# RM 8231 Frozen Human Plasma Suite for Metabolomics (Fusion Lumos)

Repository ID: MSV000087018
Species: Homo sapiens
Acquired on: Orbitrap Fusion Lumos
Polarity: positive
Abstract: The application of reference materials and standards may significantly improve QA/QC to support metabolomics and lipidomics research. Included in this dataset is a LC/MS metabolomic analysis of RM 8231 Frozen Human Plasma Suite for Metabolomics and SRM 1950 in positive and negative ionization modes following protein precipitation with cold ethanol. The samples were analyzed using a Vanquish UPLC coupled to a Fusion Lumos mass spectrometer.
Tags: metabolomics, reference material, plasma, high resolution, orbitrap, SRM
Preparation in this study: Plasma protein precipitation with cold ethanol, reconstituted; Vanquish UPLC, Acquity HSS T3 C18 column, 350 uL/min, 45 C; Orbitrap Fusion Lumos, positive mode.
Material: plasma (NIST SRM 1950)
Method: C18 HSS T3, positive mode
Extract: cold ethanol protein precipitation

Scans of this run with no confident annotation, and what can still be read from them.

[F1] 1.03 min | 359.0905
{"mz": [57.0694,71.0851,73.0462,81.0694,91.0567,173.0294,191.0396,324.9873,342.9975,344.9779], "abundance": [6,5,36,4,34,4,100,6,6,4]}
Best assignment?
Low-mass fragments fit 71.0851 C5H11+, 57.0694 C4H9+.

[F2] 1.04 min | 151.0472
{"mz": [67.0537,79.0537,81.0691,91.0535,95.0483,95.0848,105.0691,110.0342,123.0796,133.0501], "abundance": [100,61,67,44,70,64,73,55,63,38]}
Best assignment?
Ion formula C5H8N2NaO2+; adduct and structure open. This ion alone may not settle the call.

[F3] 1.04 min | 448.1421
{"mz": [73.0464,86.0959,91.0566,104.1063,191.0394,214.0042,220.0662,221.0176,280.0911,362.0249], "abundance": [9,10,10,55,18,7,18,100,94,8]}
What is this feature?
Low-mass fragments fit 104.1063 C5H14NO+, 86.0959 C5H12N+. Often a marker: 104.1063 (choline); isomers are possible.

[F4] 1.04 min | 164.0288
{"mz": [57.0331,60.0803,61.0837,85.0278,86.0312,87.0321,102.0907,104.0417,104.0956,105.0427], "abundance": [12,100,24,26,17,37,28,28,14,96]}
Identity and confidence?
Not annotated.

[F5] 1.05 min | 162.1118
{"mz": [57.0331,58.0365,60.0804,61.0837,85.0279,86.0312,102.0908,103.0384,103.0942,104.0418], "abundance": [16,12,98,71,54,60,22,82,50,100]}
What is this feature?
Precursor loses C3H9N to 103.0384, C2H4O2 to 102.0908. Ion formula C7H16NO3+; adduct and structure open. Much of the strong signal is not assigned to this ion.

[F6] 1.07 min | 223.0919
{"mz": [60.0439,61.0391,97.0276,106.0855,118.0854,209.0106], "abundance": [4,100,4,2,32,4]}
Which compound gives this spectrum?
Precursor loses C6H10O5 to 61.0391. [M+H]+ of C7H14N2O6; best candidate, uncertain: NC(=O)NC1OC(CO)C(O)C(O)C1O. Likely class: Organooxygen compounds. (p = 0.54).
Structure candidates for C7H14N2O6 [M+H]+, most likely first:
NC(=O)NC1OC(CO)C(O)C(O)C1O (0.54)
none of these (0.46)

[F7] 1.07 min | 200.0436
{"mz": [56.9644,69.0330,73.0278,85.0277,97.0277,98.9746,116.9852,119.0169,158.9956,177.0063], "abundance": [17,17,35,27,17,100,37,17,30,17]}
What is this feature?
Probably not a sample metabolite as such: calcium adduct ion, CaC4H13N2O3Na+. (p = 0.63)

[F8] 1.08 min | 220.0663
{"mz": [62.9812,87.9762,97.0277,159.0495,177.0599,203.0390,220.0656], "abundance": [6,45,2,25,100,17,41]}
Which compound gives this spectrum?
Precursor loses NH3 to 203.0390, HNCO to 177.0599.

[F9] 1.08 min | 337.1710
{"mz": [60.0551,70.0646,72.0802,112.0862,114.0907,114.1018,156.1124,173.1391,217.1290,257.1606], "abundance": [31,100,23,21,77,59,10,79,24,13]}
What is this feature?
Ion formula probably C12H25N4O7+. (p = 0.64)

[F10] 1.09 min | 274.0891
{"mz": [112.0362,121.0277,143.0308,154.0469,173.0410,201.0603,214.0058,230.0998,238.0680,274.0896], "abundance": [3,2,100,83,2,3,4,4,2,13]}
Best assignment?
Likely CC(NC(C=O)C(O)C(O)C(O)CO)C(=O)O (C9H17NO7, [M+Na]+). (p = 0.81).
Structure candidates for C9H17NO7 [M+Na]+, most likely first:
CC(NC(C=O)C(O)C(O)C(O)CO)C(=O)O (0.81)
CC(NC1C(O)OC(CO)C(O)C1O)C(=O)O (in silico) (0.03)
none of these (0.16)

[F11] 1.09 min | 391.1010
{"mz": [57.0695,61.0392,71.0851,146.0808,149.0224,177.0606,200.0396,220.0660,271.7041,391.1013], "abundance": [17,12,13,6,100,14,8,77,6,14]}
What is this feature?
Low-mass fragments fit 71.0851 C5H11+, 57.0695 C4H9+.

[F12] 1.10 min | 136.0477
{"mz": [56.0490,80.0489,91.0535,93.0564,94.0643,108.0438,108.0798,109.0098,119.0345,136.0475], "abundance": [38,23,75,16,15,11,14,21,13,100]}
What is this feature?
Ion formula C4H7N3NaO+; adduct and structure open. This ion alone may not settle the call.

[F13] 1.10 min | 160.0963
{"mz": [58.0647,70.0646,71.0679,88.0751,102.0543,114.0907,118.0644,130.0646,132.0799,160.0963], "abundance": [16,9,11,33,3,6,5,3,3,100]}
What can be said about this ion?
Precursor loses CH2O2 to 114.0907. [M+H]+ of C7H13NO3; best candidate, uncertain: Betonicine, C[N+]1(C)CC(O)CC1C(=O)[O-]. (p = 0.65).
Structure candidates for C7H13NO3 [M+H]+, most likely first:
Betonicine, C[N+]1(C)CC(O)CC1C(=O)[O-] (0.65)
none of these (0.35)

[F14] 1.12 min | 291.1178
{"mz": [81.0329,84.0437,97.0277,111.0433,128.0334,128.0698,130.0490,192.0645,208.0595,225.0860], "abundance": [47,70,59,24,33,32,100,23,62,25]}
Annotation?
Ion C11H19N2O7+, likely [M+H]+ of C11H18N2O7; structure open. Likely class: Carboxylic acids and derivatives. (p = 0.71).
Structure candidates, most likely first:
Chrysopine, NC(=O)CCC1NCC2(OCC(O)C(O)C2O)OC1=O as [M+H]+ (0.23)
NC(=O)CCC(NCC(=O)C(O)C(O)C(O)CO)C(=O)O as [M+H-H2O]+ (0.22)
none of these (0.55)

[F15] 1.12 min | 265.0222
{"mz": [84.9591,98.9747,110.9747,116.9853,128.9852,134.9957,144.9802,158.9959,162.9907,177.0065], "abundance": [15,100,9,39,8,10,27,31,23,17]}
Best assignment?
Probably not a sample metabolite as such: calcium adduct ion, CaC7H13O8+. This scan alone may not settle the call. (p = 0.90)

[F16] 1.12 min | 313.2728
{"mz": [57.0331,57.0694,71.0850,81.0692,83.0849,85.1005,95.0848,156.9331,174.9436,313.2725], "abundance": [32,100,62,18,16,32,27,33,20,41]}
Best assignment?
Likely the lipid MG 16:0 (C19H38O4, [M+H-H2O]+). (p = 0.89)

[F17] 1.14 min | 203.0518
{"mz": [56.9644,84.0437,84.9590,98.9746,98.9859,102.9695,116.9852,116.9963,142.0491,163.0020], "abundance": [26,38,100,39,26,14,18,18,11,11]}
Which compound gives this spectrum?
Probably not a sample metabolite as such: calcium adduct ion, CaC6H15N2OS+. (p = 0.66)

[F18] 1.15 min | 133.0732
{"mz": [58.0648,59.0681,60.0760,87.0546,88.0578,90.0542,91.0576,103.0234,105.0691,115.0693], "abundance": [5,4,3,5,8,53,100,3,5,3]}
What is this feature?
Low-mass fragments fit 90.0542 C3H8NO2+, 87.0546 C3H7N2O+.

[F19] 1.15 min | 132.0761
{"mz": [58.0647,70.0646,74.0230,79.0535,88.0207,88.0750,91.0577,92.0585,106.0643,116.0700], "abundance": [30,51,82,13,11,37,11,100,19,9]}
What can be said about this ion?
Ion formula C4H10N3O2+; adduct and structure open. This scan alone may not settle the call.

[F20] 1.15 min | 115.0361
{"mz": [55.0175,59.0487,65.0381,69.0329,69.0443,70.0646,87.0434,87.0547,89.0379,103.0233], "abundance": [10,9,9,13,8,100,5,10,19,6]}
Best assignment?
Low-mass fragments fit 69.0443 C3H5N2+, 59.0487 C3H7O+.

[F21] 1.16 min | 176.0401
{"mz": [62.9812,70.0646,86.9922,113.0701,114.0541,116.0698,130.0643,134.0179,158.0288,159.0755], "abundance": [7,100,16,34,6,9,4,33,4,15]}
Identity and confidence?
Not annotated.

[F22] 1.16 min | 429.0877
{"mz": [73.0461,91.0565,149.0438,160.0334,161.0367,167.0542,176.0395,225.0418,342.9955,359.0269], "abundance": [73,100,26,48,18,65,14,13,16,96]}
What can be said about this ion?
Likely siloxane background ion. (p = 0.95)

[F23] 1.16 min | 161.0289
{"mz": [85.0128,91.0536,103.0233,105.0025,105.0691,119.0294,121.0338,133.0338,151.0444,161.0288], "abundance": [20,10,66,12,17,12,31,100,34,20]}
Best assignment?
Precursor loses CO to 133.0338.

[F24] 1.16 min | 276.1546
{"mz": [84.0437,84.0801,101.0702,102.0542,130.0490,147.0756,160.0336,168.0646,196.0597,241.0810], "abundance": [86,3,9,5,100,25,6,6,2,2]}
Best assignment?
Ion formula probably C11H22N3O5+. Likely class: Carboxylic acids and derivatives. (p = 0.86)

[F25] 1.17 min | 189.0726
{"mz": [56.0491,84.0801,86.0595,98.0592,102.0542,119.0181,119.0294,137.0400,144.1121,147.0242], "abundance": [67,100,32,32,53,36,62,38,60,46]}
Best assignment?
Precursor loses C3H6 to 147.0242. Low-mass fragments fit 98.0592 C5H8NO+, 86.0595 C4H8NO+, 84.0801 C5H10N+, 56.0491 C3H6N+. Often a marker: 84.0801 (lysine or pipecolate immonium); isomers are possible.

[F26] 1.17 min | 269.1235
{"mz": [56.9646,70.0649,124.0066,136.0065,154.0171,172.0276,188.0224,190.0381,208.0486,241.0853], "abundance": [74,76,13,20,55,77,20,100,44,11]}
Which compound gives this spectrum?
Low-mass fragments fit 70.0649 C4H8N+. Often a marker: 70.0649 (proline immonium); isomers are possible.

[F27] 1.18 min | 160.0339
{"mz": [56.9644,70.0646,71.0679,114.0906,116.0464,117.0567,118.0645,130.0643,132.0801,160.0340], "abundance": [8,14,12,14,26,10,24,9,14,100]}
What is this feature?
Unassigned.

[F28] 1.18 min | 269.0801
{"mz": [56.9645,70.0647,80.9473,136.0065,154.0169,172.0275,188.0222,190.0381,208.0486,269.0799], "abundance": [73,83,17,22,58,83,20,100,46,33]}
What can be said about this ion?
Probably not a sample metabolite as such: calcium adduct ion, CaC10H17N2O4+. (p = 0.62)

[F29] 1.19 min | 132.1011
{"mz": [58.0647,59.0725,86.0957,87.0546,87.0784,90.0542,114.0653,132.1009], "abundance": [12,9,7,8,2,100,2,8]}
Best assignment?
Precursor loses C3H6 to 90.0542. Ion C6H14NO2+, likely [M+H]+ of C6H13NO2; structure open. (p = 0.72)

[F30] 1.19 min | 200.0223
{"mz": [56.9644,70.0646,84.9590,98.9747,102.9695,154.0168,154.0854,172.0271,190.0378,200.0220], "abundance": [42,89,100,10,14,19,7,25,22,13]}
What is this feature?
Probably not a sample metabolite as such: calcium adduct ion, CaC6H10NO4+. (p = 0.57)

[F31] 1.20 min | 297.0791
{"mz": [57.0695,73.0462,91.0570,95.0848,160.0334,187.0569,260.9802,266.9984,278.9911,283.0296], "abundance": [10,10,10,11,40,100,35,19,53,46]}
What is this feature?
Low-mass fragments fit 95.0848 C7H11+, 57.0695 C4H9+.

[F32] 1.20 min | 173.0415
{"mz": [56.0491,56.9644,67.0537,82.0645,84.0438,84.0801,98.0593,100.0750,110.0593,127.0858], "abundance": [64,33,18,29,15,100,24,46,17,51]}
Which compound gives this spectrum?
Unassigned.

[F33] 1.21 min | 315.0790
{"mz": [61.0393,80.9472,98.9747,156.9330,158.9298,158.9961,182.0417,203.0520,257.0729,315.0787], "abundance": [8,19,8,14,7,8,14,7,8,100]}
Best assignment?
Ion formula probably C10H16N2NaO8+.

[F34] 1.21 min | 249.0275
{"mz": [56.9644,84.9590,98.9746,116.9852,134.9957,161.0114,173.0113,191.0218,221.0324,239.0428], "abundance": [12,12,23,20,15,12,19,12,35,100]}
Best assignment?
Probably not a sample metabolite as such: calcium adduct ion, CaC7H13O7+. (p = 0.95)
